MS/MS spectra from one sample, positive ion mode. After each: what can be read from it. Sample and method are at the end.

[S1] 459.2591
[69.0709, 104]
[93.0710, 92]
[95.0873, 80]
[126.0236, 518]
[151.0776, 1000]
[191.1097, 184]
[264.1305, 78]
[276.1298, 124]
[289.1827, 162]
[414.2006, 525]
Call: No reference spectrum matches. No formula scored well. Neutral losses: C2H7N to 414.2006. tR 5.3 min.

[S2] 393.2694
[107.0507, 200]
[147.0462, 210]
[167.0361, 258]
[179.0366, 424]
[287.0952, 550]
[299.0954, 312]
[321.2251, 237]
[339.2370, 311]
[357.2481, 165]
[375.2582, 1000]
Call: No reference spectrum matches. No formula scored well. Neutral losses: H2O to 375.2582, 2 H2O to 357.2481, 3 H2O to 339.2370. tR 5.5 min.

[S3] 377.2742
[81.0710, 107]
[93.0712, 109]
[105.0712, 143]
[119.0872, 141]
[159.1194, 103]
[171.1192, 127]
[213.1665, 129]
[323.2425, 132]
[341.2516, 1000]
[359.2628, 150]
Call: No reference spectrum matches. Formula candidates: C20H41O4S+ (33% of fragment height). Neutral losses: H2O to 359.2628, 2 H2O to 341.2516, 3 H2O to 323.2425. tR 5.8 min.

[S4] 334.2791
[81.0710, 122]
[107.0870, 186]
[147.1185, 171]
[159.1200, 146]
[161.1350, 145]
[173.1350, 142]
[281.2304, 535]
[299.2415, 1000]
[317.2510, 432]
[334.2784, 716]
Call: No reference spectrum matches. No formula scored well. Neutral losses: NH3 to 317.2510, H2O + NH3 to 299.2415. tR 7.7 min.

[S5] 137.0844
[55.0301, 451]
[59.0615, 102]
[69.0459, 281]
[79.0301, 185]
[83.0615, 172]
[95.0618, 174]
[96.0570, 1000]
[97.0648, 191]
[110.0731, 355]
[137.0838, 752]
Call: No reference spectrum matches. No formula scored well. Neutral losses: HCN to 110.0731. Small ions: 97.0648 C6H9O+. tR 8.1 min.

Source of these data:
Source: Mus musculus
Mass spectrometer: Q Exactive
Study: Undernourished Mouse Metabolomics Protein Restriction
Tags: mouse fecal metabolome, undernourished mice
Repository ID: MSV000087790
